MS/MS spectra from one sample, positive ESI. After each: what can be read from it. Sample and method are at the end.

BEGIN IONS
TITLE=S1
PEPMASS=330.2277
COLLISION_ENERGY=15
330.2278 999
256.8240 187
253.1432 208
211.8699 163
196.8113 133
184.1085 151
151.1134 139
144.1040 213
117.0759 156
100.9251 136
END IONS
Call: Best ion formula, uncertain: C17H32NO5+. This scan alone may not settle the call. Some main peaks are unassigned, so the spectrum may be mixed. Retention time: 5.1 min.

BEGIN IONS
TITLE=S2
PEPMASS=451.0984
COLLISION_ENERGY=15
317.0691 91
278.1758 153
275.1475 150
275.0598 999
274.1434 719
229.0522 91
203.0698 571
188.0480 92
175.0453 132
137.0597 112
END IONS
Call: Composition C19H24KO10+; not identified further. Another ion of the same compound would help confirm this. Retention time: 4.7 min.

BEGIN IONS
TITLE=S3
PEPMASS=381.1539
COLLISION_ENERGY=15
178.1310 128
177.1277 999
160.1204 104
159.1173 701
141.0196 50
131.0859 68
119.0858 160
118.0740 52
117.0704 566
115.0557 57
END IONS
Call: Best ion formula, uncertain: C19H25O8+. Another ion of the same compound would help confirm this. (p = 0.84). Retention time: 4.1 min.
Annotated peaks: 115.0557 C9H7+; 117.0704 C9H9+; 119.0858 C9H11+; 131.0859 C10H11+; 141.0196 C6H5O4+; 159.1173 C12H15+; 177.1277 C12H17O+

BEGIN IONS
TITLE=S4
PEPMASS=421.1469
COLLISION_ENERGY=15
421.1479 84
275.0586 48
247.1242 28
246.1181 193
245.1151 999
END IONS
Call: C19H26NaO9+; most likely C19H26O9 as [M+Na]+. No structure assigned. (p = 0.80). Retention time: 4.6 min.
Annotated peaks: 245.1151 C13H18NaO3+; 421.1479 C19H26NaO9+ (precursor)

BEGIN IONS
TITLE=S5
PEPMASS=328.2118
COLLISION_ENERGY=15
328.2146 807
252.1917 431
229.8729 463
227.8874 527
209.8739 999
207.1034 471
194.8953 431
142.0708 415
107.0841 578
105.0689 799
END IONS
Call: No confident match or formula. Retention time: 4.9 min.

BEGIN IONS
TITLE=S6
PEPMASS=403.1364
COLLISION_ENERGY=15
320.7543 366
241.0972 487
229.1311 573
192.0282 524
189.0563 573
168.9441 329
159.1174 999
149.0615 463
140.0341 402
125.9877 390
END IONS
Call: Best ion formula, uncertain: C19H24NaO8+. Another ion of the same compound would help confirm this. Some main peaks are unassigned, so the spectrum may be mixed. Retention time: 5.2 min.

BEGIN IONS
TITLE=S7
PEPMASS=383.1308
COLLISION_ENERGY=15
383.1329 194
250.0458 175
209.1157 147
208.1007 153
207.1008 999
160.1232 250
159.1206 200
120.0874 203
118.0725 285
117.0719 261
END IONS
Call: C16H24NaO9+; most likely C16H24O9 as [M+Na]+. No structure assigned. This scan alone may not settle the call. (p = 0.71). Retention time: 3.9 min.

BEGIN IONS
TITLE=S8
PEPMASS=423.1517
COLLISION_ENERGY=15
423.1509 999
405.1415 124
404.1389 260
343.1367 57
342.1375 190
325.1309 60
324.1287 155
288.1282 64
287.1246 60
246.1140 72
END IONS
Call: Formula candidates: C23H23N2O6+ (88% of fragment height). Retention time: 3.8 min.

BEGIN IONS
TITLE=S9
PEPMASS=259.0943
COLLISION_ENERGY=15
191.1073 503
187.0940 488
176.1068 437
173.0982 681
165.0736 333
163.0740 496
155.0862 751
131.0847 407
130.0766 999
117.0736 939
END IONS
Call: Best ion formula, uncertain: C13H16NaO4+. Another ion of the same compound would help confirm this. Some main peaks are unassigned, so the spectrum may be mixed. Retention time: 4.7 min.

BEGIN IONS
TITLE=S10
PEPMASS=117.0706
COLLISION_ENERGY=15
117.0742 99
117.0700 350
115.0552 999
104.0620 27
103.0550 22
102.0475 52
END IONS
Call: Best ion formula, uncertain: C9H9+. Retention time: 4.1 min.

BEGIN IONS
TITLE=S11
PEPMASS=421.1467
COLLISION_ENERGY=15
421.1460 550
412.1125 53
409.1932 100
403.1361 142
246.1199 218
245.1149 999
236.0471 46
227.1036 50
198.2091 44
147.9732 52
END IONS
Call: Best ion formula, uncertain: C19H26NaO9+. (p = 0.54). Retention time: 5.1 min.
Annotated peaks: 227.1036 C13H16NaO2+; 245.1149 C13H18NaO3+; 403.1361 C19H24NaO8+ (loss of H2O); 421.1460 C19H26NaO9+ (precursor)

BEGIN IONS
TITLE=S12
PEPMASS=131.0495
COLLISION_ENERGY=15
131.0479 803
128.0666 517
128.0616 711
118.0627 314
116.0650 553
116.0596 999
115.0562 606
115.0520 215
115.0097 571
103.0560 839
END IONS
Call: Composition C9H7O+; not identified further. This scan alone may not settle the call. Some main peaks are unassigned, so the spectrum may be mixed. Retention time: 4.0 min.

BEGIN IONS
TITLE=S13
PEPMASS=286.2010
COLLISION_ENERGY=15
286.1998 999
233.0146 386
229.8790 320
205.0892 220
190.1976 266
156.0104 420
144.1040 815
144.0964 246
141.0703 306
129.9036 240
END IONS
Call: Best ion formula, uncertain: C15H28NO4+. This scan alone may not settle the call. Some main peaks are unassigned, so the spectrum may be mixed. Retention time: 5.3 min.

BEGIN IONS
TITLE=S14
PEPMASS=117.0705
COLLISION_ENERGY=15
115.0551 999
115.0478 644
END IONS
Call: Best ion formula, uncertain: C9H9+. May be an in-source fragment. Retention time: 4.6 min.

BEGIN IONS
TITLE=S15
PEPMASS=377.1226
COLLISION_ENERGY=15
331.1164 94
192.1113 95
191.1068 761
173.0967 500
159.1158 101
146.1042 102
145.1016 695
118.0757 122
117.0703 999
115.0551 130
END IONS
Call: Best ion formula, uncertain: C19H21O8+. Another ion of the same compound would help confirm this. (p = 0.74). Retention time: 4.3 min.
Annotated peaks: 115.0551 C9H7+; 117.0703 C9H9+; 145.1016 C11H13+; 159.1158 C12H15+; 173.0967 C12H13O+; 191.1068 C12H15O2+; 331.1164 C18H19O6+ (loss of CH2O2)

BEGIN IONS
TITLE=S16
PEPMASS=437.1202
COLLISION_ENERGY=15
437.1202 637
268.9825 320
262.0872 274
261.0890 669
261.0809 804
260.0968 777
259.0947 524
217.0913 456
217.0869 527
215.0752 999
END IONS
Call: Composition C19H26KO9+; not identified further. Another ion of the same compound would help confirm this. Retention time: 4.1 min.

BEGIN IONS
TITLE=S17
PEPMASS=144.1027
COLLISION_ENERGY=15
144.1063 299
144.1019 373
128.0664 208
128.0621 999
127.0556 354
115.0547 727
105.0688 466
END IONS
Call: Composition C7H14NO2+; not identified further. This scan alone may not settle the call. Some main peaks are unassigned, so the spectrum may be mixed. Retention time: 4.9 min.

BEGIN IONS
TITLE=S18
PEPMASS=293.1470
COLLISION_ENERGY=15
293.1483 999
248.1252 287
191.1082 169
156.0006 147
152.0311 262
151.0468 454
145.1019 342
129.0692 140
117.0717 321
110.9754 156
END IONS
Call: C13H22N2NaO4+; most likely C13H22N2O4 as [M+Na]+. No structure assigned. Class: Carboxylic acids and derivatives. This scan alone may not settle the call. (p = 0.90). Retention time: 4.3 min.
Annotated peaks: 129.0692 C10H9+; 145.1019 C11H13+; 151.0468 C5H8N2NaO2+; 152.0311 C5H7NNaO3+; 191.1082 C12H15O2+; 248.1252 C12H19NNaO3+ (loss of CH3NO); 293.1483 C13H22N2NaO4+ (precursor)

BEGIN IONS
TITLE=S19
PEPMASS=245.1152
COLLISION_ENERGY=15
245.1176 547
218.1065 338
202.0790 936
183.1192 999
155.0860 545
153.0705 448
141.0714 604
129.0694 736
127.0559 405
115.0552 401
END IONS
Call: No confident match or formula. Retention time: 4.1 min.

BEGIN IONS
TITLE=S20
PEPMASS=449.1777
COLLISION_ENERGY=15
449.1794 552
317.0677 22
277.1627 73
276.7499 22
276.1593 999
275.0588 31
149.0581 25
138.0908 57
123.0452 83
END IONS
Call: Small ions: 123.0452 C7H7O2+. Formula candidates: C18H29N2O11+ (86% of fragment height). Retention time: 5.1 min.

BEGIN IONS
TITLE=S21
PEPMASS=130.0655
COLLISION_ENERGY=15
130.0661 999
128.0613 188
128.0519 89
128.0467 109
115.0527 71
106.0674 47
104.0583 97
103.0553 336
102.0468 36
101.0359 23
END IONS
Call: Composition C9H8N+; not identified further. This scan alone may not settle the call. Retention time: 4.4 min.

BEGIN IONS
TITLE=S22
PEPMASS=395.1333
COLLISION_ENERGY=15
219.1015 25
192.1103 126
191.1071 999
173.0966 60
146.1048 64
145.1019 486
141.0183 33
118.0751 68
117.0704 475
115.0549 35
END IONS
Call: C19H23O9+; most likely C19H22O9 as [M+H]+. No structure assigned. (p = 0.71). Retention time: 4.2 min.
Annotated peaks: 117.0704 C9H9+; 145.1019 C11H13+; 173.0966 C12H13O+; 191.1071 C12H15O2+

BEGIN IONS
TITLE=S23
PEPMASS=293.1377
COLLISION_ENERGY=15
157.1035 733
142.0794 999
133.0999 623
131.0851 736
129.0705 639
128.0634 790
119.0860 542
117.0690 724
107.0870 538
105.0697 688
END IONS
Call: C16H21O5+; most likely C16H20O5 as [M+H]+. No structure assigned. (p = 0.71). Retention time: 4.8 min.
Chance of each structure for C16H20O5 [M+H]+: CC1C2(C)C(=O)OCC2(C)C23CC4OC4(C)C12CC(=O)O3, p=0.26; C#CC1C(=O)OC2OC3(C)CCC4C(C)CCC1C24OO3, p=0.06; C=C1C(=O)OC2C1CCC(C)C13OCOC1CC(=O)C23C, p=0.04; none of these, p=0.64
Annotated peaks: 105.0697 C8H9+; 107.0870 C8H11+; 117.0690 C9H9+; 119.0860 C9H11+; 129.0705 C10H9+; 131.0851 C10H11+; 133.0999 C10H13+

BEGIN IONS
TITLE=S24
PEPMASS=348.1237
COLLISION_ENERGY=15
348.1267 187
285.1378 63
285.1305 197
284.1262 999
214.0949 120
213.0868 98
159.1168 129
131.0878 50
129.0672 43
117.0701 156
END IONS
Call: Small ions: 159.1168 C12H15+, 117.0701 C9H9+. Retention time: 3.9 min.

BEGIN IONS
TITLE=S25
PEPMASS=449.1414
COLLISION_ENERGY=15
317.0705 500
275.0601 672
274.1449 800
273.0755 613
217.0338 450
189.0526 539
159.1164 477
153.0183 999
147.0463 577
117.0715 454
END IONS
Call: C20H26NaO10+; most likely C20H26O10 as [M+Na]+. No structure assigned. This scan alone may not settle the call. (p = 0.74). Retention time: 4.0 min.
Annotated peaks: 153.0183 C7H5O4+; 159.1164 C12H15+; 189.0526 C9H10NaO3+

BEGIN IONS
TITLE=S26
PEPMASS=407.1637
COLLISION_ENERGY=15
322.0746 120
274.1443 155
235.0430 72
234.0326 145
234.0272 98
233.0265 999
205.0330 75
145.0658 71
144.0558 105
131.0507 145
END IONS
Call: Formula candidates: C20H27N2O5S+ (90% of fragment height). Retention time: 5.3 min.

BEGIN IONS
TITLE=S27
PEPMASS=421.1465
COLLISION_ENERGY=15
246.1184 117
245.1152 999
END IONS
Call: C19H26NaO9+; most likely C19H26O9 as [M+Na]+. No structure assigned. (p = 0.80). Retention time: 4.0 min.
Annotated peaks: 245.1152 C13H18NaO3+

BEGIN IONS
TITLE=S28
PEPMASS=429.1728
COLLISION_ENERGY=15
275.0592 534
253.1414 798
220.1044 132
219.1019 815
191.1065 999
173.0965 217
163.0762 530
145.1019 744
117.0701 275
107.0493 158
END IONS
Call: Composition C18H30NaO10+; not identified further. This scan alone may not settle the call. (p = 0.96). Retention time: 4.7 min.
Annotated peaks: 107.0493 C7H7O+; 117.0701 C9H9+; 145.1019 C11H13+; 163.0762 C10H11O2+; 173.0965 C12H13O+; 191.1065 C12H15O2+; 219.1019 C13H15O3+; 253.1414 C12H22NaO4+

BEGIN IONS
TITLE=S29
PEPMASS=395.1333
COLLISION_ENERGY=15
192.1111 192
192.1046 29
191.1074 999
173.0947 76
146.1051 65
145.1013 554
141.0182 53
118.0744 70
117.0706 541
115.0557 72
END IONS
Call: Best ion formula, uncertain: C19H23O9+. (p = 0.76). Retention time: 4.8 min.
Annotated peaks: 115.0557 C9H7+; 117.0706 C9H9+; 141.0182 C6H5O4+; 145.1013 C11H13+; 173.0947 C12H13O+; 191.1074 C12H15O2+

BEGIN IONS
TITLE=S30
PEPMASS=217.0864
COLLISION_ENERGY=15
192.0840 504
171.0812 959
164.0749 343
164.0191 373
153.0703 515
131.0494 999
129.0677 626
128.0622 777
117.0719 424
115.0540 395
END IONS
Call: Composition C13H13O3+; not identified further. Some main peaks are unassigned, so the spectrum may be mixed. Retention time: 5.0 min.

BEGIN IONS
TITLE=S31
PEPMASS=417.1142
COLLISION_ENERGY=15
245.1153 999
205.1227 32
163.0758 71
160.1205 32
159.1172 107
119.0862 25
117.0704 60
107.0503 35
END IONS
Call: Best ion formula, uncertain: C19H22NaO9+. Another ion of the same compound would help confirm this. (p = 0.68). Retention time: 4.0 min.
Annotated peaks: 117.0704 C9H9+; 159.1172 C12H15+; 163.0758 C10H11O2+

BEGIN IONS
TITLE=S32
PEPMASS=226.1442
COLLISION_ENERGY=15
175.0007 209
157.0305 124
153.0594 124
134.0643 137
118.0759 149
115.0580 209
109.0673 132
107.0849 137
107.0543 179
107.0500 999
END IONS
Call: Best ion formula, uncertain: C12H20NO3+. Some main peaks are unassigned, so the spectrum may be mixed. Retention time: 5.2 min.

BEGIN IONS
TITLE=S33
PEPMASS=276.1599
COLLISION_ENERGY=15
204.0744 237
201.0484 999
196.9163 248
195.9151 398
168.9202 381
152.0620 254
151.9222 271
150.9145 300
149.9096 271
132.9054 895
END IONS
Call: Best ion formula, uncertain: C16H22NO3+. This scan alone may not settle the call. Some main peaks are unassigned, so the spectrum may be mixed. Retention time: 5.1 min.

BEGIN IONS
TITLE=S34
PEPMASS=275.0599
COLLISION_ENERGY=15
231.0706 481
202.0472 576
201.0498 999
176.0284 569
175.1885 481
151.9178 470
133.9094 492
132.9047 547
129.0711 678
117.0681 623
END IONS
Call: Neutral losses: CO2 to 231.0706. Small ions: 129.0711 C10H9+. Retention time: 4.6 min.

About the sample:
MS platform: Waters SYNAPT G2-S
